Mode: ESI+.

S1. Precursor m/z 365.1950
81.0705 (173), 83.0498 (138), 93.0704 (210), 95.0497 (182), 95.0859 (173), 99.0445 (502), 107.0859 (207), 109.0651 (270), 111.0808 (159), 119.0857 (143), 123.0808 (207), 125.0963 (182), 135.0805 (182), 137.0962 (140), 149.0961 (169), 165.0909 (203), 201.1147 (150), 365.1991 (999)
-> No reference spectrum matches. Formula candidates: C20H29O6+, score 0.80. Top candidate: [M+H]+ of C20H28O6. Under C20H29O6+: fragment formulas: 165.0909 C10H13O2+, 149.0961 C10H13O+, 137.0962 C9H13O+, 119.0857 C9H11+, 111.0808 C7H11O+, 109.0651 C7H9O+, 107.0859 C8H11+, 99.0445 C5H7O2+, 95.0859 C7H11+, 95.0497 C6H7O+, 93.0704 C7H9+, 83.0498 C5H7O+, 81.0705 C6H9+. Retention time: 3.5 min.

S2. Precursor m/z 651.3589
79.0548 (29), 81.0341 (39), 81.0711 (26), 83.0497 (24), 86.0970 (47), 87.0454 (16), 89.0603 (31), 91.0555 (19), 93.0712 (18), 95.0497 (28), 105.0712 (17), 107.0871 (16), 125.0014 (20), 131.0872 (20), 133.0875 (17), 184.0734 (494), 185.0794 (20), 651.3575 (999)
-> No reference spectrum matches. Formula: undetermined. Fragments with one fitting formula: 95.0497 C6H7O+, 89.0603 C4H9O2+, 86.0970 C5H12N+, 81.0341 C5H5O+, 79.0548 C6H7+. Retention time: 3.5 min.

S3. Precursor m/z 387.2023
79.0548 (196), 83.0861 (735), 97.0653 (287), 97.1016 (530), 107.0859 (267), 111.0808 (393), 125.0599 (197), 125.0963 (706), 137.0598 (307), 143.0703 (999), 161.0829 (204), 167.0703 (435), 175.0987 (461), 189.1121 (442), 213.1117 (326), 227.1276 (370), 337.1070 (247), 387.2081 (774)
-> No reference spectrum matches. Formula candidates: C20H27N4O4+, score 0.41; C19H31O8+, score 0.27. Fragments with one fitting formula: 125.0599 C7H9O2+, 111.0808 C7H11O+, 107.0859 C8H11+, 97.1016 C7H13+, 97.0653 C6H9O+, 83.0861 C6H11+, 79.0548 C6H7+. Retention time: 3.6 min.

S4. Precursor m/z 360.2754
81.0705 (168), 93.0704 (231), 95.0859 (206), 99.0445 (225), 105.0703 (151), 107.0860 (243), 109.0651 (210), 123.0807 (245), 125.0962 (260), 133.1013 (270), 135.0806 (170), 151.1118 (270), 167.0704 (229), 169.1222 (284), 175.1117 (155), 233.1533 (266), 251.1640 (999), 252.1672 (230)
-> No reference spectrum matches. Formula candidates: C19H38NO5+, score 0.37. Fragments with one fitting formula: 109.0651 C7H9O+, 107.0860 C8H11+, 105.0703 C8H9+, 99.0445 C5H7O2+, 95.0859 C7H11+, 93.0704 C7H9+, 81.0705 C6H9+. Retention time: 3.6 min.

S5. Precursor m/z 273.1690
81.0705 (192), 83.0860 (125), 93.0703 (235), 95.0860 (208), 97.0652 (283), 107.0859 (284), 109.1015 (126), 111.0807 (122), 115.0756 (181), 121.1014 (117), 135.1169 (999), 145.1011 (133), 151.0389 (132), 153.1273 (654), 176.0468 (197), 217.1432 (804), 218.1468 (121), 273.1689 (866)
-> Composition C14H25O5+; not identified further. This scan alone may not settle the call. Retention time: 3.4 min.
Fragment ions: 81.0705 C6H9+; 83.0860 C6H11+; 93.0703 C7H9+; 95.0860 C7H11+; 97.0652 C6H9O+; 107.0859 C8H11+; 109.1015 C8H13+; 111.0807 C7H11O+; 115.0756 C6H11O2+; 121.1014 C9H13+; 135.1169 C10H15+; 145.1011 C11H13+; 153.1273 C10H17O+; 217.1432 C11H21O4+ (C3H4O lost); 273.1689 C14H25O5+ precursor

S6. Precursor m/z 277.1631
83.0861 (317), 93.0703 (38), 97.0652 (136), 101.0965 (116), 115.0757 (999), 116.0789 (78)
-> Ion C13H25O6+, likely [M+H]+ of C13H24O6; structure open. Retention time: 3.4 min.
Fragment ions: 83.0861 C6H11+; 97.0652 C6H9O+; 101.0965 C6H13O+; 115.0757 C6H11O2+

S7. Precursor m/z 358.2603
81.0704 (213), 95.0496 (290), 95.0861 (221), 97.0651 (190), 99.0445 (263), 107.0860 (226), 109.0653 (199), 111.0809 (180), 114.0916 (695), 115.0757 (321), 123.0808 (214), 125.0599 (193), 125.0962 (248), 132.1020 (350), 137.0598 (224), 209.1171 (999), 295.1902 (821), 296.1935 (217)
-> Best ion formula, uncertain: C19H36NO5+. This scan alone may not settle the call. Retention time: 3.5 min.
Fragment ions: 81.0704 C6H9+; 95.0496 C6H7O+; 95.0861 C7H11+; 97.0651 C6H9O+; 99.0445 C5H7O2+; 107.0860 C8H11+; 109.0653 C7H9O+; 111.0809 C7H11O+; 115.0757 C6H11O2+; 125.0599 C7H9O2+; 137.0598 C8H9O2+; 295.1902 C17H27O4+ (C2H9NO lost)

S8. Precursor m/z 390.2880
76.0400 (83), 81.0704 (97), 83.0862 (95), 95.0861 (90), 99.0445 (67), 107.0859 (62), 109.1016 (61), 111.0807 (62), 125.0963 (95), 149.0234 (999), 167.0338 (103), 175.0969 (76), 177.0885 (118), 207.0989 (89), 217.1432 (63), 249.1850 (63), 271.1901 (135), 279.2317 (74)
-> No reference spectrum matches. Formula: undetermined. Fragments with one fitting formula: 111.0807 C7H11O+, 109.1016 C8H13+, 107.0859 C8H11+, 99.0445 C5H7O2+, 95.0861 C7H11+, 83.0862 C6H11+, 81.0704 C6H9+, 76.0400 C2H6NO2+. Retention time: 3.5 min.

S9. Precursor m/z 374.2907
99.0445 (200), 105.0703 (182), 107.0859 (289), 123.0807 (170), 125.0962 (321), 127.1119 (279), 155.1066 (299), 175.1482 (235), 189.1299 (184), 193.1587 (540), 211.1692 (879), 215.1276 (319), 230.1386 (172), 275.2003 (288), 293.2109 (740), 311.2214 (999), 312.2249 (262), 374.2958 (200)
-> Best ion formula, uncertain: C20H40NO5+. This scan alone may not settle the call. Retention time: 3.4 min.
Fragment ions: 99.0445 C5H7O2+; 105.0703 C8H9+; 107.0859 C8H11+; 127.1119 C8H15O+; 155.1066 C9H15O2+; 175.1482 C13H19+; 193.1587 C13H21O+; 211.1692 C13H23O2+; 215.1276 C11H19O4+; 230.1386 C11H20NO4+; 275.2003 C18H27O2+ (C2H13NO3 lost); 293.2109 C18H29O3+ (C2H11NO2 lost); 311.2214 C18H31O4+ (C2H9NO lost)

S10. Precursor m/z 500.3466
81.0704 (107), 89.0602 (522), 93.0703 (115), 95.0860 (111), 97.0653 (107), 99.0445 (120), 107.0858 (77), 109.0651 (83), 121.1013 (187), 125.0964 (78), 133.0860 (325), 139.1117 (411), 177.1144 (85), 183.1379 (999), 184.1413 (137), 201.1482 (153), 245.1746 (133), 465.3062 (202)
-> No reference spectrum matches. Formula: undetermined. Fragments with one fitting formula: 121.1013 C9H13+, 109.0651 C7H9O+, 107.0858 C8H11+, 99.0445 C5H7O2+, 97.0653 C6H9O+, 95.0860 C7H11+, 93.0703 C7H9+, 89.0602 C4H9O2+, 81.0704 C6H9+. Retention time: 3.6 min.

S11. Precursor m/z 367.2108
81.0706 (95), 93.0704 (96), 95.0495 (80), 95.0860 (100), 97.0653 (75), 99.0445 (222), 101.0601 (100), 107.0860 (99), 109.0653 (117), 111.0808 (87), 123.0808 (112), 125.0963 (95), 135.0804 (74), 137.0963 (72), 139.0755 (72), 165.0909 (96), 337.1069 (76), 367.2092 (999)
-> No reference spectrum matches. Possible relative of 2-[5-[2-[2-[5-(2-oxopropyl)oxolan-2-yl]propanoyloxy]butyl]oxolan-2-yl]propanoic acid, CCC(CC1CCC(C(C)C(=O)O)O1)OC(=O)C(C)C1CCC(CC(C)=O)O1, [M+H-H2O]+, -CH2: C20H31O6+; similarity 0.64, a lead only. Formula candidates: C20H31O6+, score 0.72. Under C20H31O6+: main product ions: 165.0909 C10H13O2+, 139.0755 C8H11O2+, 137.0963 C9H13O+, 111.0808 C7H11O+, 109.0653 C7H9O+, 107.0860 C8H11+, 101.0601 C5H9O2+, 99.0445 C5H7O2+, 97.0653 C6H9O+, 95.0860 C7H11+, 95.0495 C6H7O+, 93.0704 C7H9+, 81.0706 C6H9+. Retention time: 3.6 min.

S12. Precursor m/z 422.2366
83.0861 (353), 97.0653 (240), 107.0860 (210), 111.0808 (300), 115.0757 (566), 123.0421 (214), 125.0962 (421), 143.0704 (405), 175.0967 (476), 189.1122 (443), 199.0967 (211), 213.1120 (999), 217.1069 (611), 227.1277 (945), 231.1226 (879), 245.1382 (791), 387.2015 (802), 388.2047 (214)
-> Best ion formula, uncertain: C19H36NO9+. Retention time: 3.5 min.
Fragment ions: 83.0861 C6H11+; 97.0653 C6H9O+; 107.0860 C8H11+; 111.0808 C7H11O+; 115.0757 C6H11O2+; 143.0704 C7H11O3+; 175.0967 C8H15O4+; 189.1122 C9H17O4+; 199.0967 C10H15O4+; 213.1120 C11H17O4+; 217.1069 C10H17O5+; 227.1277 C12H19O4+; 231.1226 C11H19O5+; 245.1382 C12H21O5+; 387.2015 C19H31O8+ (H2O + NH3 lost)

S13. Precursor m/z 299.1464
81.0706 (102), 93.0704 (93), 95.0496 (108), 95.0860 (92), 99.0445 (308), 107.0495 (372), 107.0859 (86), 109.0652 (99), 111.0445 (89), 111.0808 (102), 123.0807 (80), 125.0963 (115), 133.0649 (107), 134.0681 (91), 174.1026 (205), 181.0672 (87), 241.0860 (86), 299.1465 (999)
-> Ion C13H24NaO6+, likely [M+Na]+ of C13H24O6; structure open. Another ion of the same compound would help confirm this. Retention time: 3.4 min.
Fragment ions: 81.0706 C6H9+; 93.0704 C7H9+; 95.0496 C6H7O+; 95.0860 C7H11+; 99.0445 C5H7O2+; 107.0495 C7H7O+; 107.0859 C8H11+; 109.0652 C7H9O+; 111.0445 C6H7O2+; 111.0808 C7H11O+; 133.0649 C9H9O+; 299.1465 C13H24NaO6+ precursor

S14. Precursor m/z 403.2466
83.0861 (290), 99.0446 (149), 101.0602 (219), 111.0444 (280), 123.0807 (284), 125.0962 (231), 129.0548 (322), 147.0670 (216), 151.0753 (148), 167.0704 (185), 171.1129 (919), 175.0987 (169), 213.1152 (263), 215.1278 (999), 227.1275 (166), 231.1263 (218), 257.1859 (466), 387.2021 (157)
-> Best ion formula, uncertain: C24H35O5+. This scan alone may not settle the call. Retention time: 3.5 min.
Fragment ions: 83.0861 C6H11+; 99.0446 C5H7O2+; 101.0602 C5H9O2+; 111.0444 C6H7O2+; 129.0548 C6H9O3+; 151.0753 C9H11O2+; 167.0704 C9H11O3+; 215.1278 C11H19O4+; 227.1275 C12H19O4+

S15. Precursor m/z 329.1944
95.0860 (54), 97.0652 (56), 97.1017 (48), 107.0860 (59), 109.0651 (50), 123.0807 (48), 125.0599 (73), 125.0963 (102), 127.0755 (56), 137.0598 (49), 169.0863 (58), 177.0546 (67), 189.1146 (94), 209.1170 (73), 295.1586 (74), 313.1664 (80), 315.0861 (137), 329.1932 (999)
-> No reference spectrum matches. Formula: undetermined. Fragments with one fitting formula: 127.0755 C7H11O2+, 125.0599 C7H9O2+, 109.0651 C7H9O+, 107.0860 C8H11+, 97.1017 C7H13+, 97.0652 C6H9O+, 95.0860 C7H11+. Retention time: 3.3 min.

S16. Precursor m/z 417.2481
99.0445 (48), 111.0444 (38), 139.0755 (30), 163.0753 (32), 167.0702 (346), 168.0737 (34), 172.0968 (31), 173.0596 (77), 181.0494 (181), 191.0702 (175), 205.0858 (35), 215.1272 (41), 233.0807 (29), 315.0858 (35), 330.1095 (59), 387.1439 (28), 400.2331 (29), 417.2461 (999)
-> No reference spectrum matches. Formula: undetermined. Fragments with one fitting formula: 111.0444 C6H7O2+, 99.0445 C5H7O2+. Retention time: 3.5 min.

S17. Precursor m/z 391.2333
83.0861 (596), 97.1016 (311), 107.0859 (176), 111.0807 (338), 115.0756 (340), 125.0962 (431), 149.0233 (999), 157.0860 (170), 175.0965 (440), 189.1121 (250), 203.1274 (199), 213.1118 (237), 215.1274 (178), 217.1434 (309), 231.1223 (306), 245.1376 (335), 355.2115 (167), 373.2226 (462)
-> Best ion formula, uncertain: C19H35O8+. Retention time: 3.6 min.
Fragment ions: 83.0861 C6H11+; 97.1016 C7H13+; 107.0859 C8H11+; 111.0807 C7H11O+; 115.0756 C6H11O2+; 149.0233 C8H5O3+; 157.0860 C8H13O3+; 175.0965 C8H15O4+; 189.1121 C9H17O4+; 203.1274 C10H19O4+; 213.1118 C11H17O4+; 215.1274 C11H19O4+; 217.1434 C11H21O4+; 231.1223 C11H19O5+; 245.1376 C12H21O5+; 355.2115 C19H31O6+ (2 H2O lost); 373.2226 C19H33O7+ (H2O lost)

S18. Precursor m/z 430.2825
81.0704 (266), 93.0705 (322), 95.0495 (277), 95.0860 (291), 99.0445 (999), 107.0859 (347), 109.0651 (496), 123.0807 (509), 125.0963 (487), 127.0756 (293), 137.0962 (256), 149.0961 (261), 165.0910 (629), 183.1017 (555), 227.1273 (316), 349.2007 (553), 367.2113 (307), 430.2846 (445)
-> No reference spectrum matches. Formula: undetermined. Fragments with one fitting formula: 137.0962 C9H13O+, 127.0756 C7H11O2+, 109.0651 C7H9O+, 107.0859 C8H11+, 99.0445 C5H7O2+, 95.0860 C7H11+, 95.0495 C6H7O+, 93.0705 C7H9+, 81.0704 C6H9+. Retention time: 3.4 min.

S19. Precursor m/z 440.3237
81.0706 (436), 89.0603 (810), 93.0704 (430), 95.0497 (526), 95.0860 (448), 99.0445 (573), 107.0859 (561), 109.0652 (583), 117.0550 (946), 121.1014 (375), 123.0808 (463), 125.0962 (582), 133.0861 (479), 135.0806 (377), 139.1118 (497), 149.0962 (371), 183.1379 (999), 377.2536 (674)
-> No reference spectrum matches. Formula: undetermined. Fragments with one fitting formula: 121.1014 C9H13+, 117.0550 C5H9O3+, 109.0652 C7H9O+, 107.0859 C8H11+, 99.0445 C5H7O2+, 95.0860 C7H11+, 95.0497 C6H7O+, 93.0704 C7H9+, 89.0603 C4H9O2+, 81.0706 C6H9+. Retention time: 3.5 min.

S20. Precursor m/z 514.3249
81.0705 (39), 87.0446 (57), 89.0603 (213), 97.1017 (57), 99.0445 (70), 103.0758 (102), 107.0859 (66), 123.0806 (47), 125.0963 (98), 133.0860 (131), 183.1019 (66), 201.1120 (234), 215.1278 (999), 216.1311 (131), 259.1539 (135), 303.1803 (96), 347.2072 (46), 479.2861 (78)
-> Ion C23H48NO11+, likely [M+NH4]+ of C23H44O11; structure open. Retention time: 3.4 min.
Fragment ions: 87.0446 C4H7O2+; 89.0603 C4H9O2+; 97.1017 C7H13+; 99.0445 C5H7O2+; 103.0758 C5H11O2+; 107.0859 C8H11+; 183.1019 C10H15O3+; 201.1120 C10H17O4+; 215.1278 C11H19O4+; 259.1539 C13H23O5+; 479.2861 C23H43O10+ (H2O + NH3 lost)

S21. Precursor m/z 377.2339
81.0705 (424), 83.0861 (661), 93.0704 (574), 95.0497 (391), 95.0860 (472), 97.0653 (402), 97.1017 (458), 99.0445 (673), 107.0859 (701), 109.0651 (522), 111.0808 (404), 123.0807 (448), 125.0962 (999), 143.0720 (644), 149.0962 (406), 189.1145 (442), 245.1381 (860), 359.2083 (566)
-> Best ion formula, uncertain: C22H33O5+. This scan alone may not settle the call. Retention time: 3.4 min.
Fragment ions: 81.0705 C6H9+; 83.0861 C6H11+; 93.0704 C7H9+; 95.0497 C6H7O+; 95.0860 C7H11+; 97.0653 C6H9O+; 97.1017 C7H13+; 99.0445 C5H7O2+; 107.0859 C8H11+; 109.0651 C7H9O+; 111.0808 C7H11O+; 149.0962 C10H13O+; 245.1381 C12H21O5+

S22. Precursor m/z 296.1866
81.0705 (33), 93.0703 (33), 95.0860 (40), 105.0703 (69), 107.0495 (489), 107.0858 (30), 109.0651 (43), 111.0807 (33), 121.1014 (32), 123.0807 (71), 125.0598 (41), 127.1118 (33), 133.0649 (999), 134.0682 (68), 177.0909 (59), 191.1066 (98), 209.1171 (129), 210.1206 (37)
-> Best ion formula, uncertain: C16H26NO4+. Retention time: 3.4 min.
Fragment ions: 95.0860 C7H11+; 105.0703 C8H9+; 107.0495 C7H7O+; 109.0651 C7H9O+; 125.0598 C7H9O2+; 133.0649 C9H9O+; 177.0909 C11H13O2+; 191.1066 C12H15O2+; 209.1171 C12H17O3+ (C4H9NO lost)

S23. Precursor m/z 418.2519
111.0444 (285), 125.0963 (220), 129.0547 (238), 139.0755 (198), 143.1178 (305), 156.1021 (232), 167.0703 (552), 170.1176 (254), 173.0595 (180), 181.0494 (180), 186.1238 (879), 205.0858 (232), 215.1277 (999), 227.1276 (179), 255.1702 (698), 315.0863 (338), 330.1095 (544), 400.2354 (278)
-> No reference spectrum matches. Formula: undetermined. Fragments with one fitting formula: 156.1021 C8H14NO2+, 129.0547 C6H9O3+, 111.0444 C6H7O2+. Retention time: 3.4 min.

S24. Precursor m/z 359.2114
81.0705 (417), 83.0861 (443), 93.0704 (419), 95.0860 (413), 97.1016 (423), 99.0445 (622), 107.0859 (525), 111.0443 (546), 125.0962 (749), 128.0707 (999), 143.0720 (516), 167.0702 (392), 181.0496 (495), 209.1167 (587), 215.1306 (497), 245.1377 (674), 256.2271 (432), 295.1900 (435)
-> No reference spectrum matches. Formula: undetermined. Fragments with one fitting formula: 128.0707 C6H10NO2+, 111.0443 C6H7O2+, 107.0859 C8H11+, 99.0445 C5H7O2+, 97.1016 C7H13+, 95.0860 C7H11+, 93.0704 C7H9+, 83.0861 C6H11+, 81.0705 C6H9+. Retention time: 3.4 min.

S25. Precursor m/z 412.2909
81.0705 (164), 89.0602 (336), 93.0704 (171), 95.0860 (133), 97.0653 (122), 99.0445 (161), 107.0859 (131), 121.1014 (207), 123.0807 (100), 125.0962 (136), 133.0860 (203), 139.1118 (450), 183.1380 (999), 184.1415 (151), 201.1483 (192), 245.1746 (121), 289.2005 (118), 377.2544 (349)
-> Ion C19H42NO8+, likely [M+NH4]+ of C19H38O8; structure open. Retention time: 3.5 min.
Fragment ions: 81.0705 C6H9+; 89.0602 C4H9O2+; 93.0704 C7H9+; 95.0860 C7H11+; 97.0653 C6H9O+; 99.0445 C5H7O2+; 107.0859 C8H11+; 121.1014 C9H13+; 139.1118 C9H15O+; 183.1380 C11H19O2+; 201.1483 C11H21O3+; 377.2544 C19H37O7+ (H2O + NH3 lost)

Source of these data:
Listed for the study as a whole: Homo sapiens, environmental samples
Instrument: Orbitrap (Q-Exactive)
Preparation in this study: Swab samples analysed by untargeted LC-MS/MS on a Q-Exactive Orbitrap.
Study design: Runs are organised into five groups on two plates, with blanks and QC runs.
Material: swab
MassIVE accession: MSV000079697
